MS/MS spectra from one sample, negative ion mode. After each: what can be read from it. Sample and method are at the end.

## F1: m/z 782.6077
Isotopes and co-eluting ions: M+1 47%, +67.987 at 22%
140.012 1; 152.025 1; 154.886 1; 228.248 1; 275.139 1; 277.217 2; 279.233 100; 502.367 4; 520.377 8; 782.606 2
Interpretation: C45H85NO7P-; most likely C45H86NO7P as [M-H]-. No structure assigned. Likely class: Glycerophospholipids. (p = 0.99). Elutes at 13.1 min. CE 30.
Annotated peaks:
279.233 C18H31O2-
502.367 C27H53NO5P-
520.377 C27H55NO6P-
782.606 C45H85NO7P- (precursor)

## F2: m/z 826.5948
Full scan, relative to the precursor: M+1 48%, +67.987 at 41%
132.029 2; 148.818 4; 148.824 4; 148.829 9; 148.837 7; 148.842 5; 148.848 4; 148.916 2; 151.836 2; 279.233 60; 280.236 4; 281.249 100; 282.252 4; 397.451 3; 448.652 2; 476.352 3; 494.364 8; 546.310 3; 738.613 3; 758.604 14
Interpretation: A weak lead: PE O-38:1, C43H86NO7P, [M-H+HCOONa]-. Another ion of the same compound would help confirm this. (p = 0.64). Elutes at 13.1 min. CE 30.
Annotated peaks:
279.233 C18H31O2-
281.249 C18H33O2-
494.364 C25H53NO6P-

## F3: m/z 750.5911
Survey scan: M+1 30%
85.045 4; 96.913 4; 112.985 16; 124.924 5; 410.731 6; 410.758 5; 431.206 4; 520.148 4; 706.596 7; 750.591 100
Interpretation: Ion formula probably C52H77O3-. The selected precursor is its M+1 isotope peak. Elutes at 13.1 min. CE 30.

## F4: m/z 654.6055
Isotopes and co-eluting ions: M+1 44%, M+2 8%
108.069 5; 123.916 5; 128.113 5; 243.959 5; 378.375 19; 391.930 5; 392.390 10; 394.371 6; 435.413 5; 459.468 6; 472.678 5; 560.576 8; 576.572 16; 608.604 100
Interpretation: The ion is C40H80NO5-. A better scan would help confirm this. Elutes at 13.1 min. CE 30.

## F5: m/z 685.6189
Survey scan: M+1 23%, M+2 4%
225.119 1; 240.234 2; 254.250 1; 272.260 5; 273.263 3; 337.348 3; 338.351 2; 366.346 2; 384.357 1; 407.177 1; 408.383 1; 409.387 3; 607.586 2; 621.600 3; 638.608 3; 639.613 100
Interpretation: The ion is C41H82NO6-. The selected precursor is its M+1 isotope peak. Elutes at 13.1 min. CE 30.

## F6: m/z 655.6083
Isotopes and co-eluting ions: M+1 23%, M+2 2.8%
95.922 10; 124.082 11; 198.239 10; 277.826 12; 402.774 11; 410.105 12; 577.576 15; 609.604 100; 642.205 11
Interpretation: Reads as inorganic or metal-containing ion. (p = 0.65). Elutes at 13.1 min. CE 30.

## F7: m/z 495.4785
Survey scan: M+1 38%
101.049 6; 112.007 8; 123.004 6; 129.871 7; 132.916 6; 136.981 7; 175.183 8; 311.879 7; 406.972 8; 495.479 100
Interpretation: Ion formula probably C32H63O3-. A better scan would help confirm this. Elutes at 13.1 min. CE 30.

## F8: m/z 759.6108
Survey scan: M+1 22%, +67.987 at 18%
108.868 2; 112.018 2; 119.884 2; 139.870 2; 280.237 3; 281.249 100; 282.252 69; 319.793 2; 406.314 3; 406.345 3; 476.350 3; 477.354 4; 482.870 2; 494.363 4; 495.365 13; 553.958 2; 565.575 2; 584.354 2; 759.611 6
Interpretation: Likely the lipid PE O-38:1 (C43H86NO7P, [M-H]-). The selected precursor is its M+1 isotope peak. (p = 0.79). Elutes at 13.1 min. CE 30.

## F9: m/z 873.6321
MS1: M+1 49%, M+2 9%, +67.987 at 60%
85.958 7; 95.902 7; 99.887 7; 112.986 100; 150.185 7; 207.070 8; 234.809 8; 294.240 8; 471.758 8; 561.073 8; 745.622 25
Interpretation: Ion formula probably C45H91N2NaO10P-. Another ion of the same compound would help confirm this. (p = 0.50). Elutes at 13.2 min. CE 30.
Annotated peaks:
112.986 C2H2NaO4-
294.240 C16H33NNaO2-

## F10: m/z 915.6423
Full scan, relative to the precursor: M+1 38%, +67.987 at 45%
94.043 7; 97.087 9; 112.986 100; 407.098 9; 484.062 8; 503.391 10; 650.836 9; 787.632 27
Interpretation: Ion formula probably C47H93N2NaO11P-. Another ion of the same compound would help confirm this. (p = 0.71). Elutes at 13.2 min. CE 30.
Annotated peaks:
112.986 C2H2NaO4-
503.391 C35H51O2-

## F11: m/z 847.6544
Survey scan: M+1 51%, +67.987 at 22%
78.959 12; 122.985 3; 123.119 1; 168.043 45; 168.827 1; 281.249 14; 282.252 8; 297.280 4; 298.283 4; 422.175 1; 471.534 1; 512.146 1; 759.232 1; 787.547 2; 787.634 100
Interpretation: Likely the lipid SM 40:1;O3 (C45H91N2O7P, [M+HCOO]-). (p = 0.78). Elutes at 13.2 min. CE 30.
Annotated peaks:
78.959 O3P-
168.043 C4H11NO4P-
281.249 C18H33O2-
787.634 C44H88N2O7P-

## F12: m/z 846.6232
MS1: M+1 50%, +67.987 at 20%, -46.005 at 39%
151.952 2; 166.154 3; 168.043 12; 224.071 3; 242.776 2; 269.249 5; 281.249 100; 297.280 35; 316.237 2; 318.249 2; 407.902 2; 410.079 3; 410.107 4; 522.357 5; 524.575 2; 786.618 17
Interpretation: Ion formula probably C46H89NO10P-. Likely class: Glycerophospholipids. (p = 0.88). Elutes at 13.2 min. CE 30.
Annotated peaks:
168.043 C4H11NO4P-
269.249 C17H33O2-
281.249 C18H33O2-
297.280 C19H37O2-
522.357 C26H53NO7P-

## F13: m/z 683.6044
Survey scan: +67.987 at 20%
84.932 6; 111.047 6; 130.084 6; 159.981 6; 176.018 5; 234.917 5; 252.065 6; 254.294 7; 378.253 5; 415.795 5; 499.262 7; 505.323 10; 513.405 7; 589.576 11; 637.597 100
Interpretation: The ion is C41H80NO6-. The selected precursor is its M+1 isotope peak. Elutes at 13.2 min. CE 30.

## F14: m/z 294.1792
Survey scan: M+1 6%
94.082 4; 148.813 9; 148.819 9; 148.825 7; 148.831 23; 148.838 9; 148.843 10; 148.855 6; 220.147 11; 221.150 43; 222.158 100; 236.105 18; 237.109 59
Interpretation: The ion is C17H25O4-. The selected precursor is its M+1 isotope peak. Elutes at 13.3 min. CE 30.

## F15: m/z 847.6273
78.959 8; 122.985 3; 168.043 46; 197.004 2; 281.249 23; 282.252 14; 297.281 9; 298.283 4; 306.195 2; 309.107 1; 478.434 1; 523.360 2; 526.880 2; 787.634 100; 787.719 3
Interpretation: Ion formula probably C46H89NO10P-. The selected precursor is its M+1 isotope peak. The spectrum may be mixed. Elutes at 13.3 min. CE 30.

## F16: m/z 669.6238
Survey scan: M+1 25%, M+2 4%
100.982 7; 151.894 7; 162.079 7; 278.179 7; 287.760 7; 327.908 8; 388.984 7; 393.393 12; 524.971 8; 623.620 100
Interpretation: The ion is C41H82NO5-. Likely class: Sphingolipids. The selected precursor is its M+1 isotope peak. (p = 0.98). Elutes at 13.3 min. CE 30.

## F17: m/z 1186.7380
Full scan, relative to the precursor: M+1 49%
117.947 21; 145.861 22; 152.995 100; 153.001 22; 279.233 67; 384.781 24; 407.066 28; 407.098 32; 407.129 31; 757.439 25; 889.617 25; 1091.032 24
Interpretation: Ion formula probably C63H111O16P2-. The selected precursor is its M+1 isotope peak. (p = 0.73). Elutes at 13.3 min. CE 30.

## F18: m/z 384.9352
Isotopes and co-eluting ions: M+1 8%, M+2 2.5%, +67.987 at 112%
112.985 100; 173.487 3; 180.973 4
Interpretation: Likely salt cluster ion: C6O6F9Na2-. (p = 0.96). Elutes at 13.4 min. CE 30.

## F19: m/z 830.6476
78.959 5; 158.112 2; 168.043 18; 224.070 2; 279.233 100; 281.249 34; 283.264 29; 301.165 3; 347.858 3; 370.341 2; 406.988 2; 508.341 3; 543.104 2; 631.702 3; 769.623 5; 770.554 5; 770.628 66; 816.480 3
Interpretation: Likely the lipid SM 40:2;O2 (C45H89N2O6P, [M+HCOO]-). The selected precursor is its M+1 isotope peak. (p = 0.85) The spectrum may be mixed. Elutes at 13.4 min. CE 30.

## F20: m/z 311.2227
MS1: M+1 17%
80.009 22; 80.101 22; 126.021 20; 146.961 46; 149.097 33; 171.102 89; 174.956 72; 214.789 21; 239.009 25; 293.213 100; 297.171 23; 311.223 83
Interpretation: The ion is C18H31O4-. A better scan would help confirm this. Elutes at 13.4 min. CE 30.

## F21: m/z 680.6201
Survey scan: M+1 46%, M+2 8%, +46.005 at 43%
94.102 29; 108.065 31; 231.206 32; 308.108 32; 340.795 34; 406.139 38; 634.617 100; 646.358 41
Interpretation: Ion formula probably C42H82NO5-. Some main peaks are unassigned, so the spectrum may be mixed. Elutes at 13.4 min. CE 30.

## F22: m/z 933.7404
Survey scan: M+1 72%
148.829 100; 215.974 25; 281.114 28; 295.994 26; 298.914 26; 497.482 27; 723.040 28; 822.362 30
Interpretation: Ion formula probably C56H101O10-. A better scan would help confirm this. Some main peaks are unassigned, so the spectrum may be mixed. Elutes at 13.4 min. CE 30.

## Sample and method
Organism or sample type: Helicoverpa armigera
Mass spectrometer: Thermo Fusion Tribrid Orbitrap
Study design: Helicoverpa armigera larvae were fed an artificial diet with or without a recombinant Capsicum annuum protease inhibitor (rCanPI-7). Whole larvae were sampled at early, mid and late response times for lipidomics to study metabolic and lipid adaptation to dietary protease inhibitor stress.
Method: negative mode
Treatment: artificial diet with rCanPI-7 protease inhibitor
Time: mid response (12-24 h)
Medium: artificial diet
Material: whole larvae
Data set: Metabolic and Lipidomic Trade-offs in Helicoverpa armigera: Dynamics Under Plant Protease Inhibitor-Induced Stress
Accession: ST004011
